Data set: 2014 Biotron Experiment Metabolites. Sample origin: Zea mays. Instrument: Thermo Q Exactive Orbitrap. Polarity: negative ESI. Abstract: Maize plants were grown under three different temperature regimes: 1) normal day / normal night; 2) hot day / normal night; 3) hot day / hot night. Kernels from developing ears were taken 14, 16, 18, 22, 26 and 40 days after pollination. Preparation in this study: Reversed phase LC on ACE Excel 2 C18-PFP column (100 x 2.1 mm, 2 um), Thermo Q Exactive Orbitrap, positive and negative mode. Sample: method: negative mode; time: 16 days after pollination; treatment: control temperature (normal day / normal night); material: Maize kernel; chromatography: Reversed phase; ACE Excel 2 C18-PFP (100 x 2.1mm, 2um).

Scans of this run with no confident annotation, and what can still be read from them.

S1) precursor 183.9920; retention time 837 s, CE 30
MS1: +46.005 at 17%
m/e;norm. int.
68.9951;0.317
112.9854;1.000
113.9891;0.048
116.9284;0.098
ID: Ion C3HF6O2-, likely [M-H]- of C3H2F6O2; structure open. The selected precursor is its M+1 isotope peak. Estimated probability 0.73.

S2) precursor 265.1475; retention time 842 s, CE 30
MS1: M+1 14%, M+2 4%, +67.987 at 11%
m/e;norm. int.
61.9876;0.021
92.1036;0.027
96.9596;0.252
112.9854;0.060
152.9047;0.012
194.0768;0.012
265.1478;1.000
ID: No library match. No formula scored well.

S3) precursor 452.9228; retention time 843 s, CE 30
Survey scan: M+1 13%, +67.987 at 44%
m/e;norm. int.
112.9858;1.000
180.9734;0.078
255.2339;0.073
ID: Reads as inorganic or metal-containing ion. Estimated probability 0.80.

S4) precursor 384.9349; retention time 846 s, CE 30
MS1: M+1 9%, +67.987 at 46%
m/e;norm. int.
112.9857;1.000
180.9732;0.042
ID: Reads as salt cluster ion (C6O6F9Na2-). Estimated probability 0.96.

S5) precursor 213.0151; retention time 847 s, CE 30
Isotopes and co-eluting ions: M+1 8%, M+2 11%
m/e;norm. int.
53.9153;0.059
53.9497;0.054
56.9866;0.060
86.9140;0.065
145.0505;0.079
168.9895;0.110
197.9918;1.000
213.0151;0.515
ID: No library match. No formula scored well. Fragments with one fitting formula: 145.0505 C6H9O4-.

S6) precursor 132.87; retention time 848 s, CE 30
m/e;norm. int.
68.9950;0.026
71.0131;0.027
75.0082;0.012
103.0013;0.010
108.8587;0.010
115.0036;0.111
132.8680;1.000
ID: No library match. No formula scored well.

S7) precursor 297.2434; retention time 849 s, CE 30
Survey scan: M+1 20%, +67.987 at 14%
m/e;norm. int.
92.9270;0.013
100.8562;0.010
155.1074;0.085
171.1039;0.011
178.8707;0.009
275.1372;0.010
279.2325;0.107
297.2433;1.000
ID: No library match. No formula scored well. Fragments with one fitting formula: 155.1074 C9H15O2-.

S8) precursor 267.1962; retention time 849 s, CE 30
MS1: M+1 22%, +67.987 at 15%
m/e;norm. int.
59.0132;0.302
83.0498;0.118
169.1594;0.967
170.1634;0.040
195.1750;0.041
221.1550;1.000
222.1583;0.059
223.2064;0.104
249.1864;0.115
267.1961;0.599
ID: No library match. No formula scored well. Fragments with one fitting formula: 169.1594 C11H21O-, 83.0498 C5H7O-.

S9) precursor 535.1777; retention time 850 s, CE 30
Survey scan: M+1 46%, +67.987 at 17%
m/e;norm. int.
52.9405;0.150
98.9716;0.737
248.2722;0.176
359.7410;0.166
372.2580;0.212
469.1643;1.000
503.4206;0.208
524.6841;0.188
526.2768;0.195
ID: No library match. No formula scored well.

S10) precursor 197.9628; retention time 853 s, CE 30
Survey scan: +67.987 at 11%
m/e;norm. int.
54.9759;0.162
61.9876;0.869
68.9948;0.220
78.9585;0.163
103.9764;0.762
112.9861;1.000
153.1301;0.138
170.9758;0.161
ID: Reads as salt cluster ion (C2NO5F3Na-). Estimated probability 0.97.

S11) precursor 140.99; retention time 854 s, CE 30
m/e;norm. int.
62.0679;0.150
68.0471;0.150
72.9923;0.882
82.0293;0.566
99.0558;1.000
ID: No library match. No formula scored well.

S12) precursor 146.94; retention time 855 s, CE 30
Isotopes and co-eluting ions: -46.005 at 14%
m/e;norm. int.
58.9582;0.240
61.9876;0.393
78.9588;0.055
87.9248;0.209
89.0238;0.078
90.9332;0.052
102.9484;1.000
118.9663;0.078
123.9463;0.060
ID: Reads as inorganic or metal-containing ion. Estimated probability 0.80.

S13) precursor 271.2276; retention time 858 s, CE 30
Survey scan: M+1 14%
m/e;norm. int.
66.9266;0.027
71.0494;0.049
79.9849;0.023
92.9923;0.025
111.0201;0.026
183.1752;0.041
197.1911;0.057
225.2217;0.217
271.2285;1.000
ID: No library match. No formula scored well.

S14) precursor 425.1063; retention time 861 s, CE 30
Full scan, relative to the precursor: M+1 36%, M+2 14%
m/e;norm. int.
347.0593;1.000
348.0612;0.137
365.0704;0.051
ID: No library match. No formula scored well.

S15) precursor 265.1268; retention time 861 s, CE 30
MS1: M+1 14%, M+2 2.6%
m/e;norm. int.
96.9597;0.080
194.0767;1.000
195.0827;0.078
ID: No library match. No formula scored well.

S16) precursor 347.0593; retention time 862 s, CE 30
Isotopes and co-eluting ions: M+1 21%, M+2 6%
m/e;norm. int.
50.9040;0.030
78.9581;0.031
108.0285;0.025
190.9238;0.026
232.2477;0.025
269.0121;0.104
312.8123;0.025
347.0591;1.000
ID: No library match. No formula scored well.
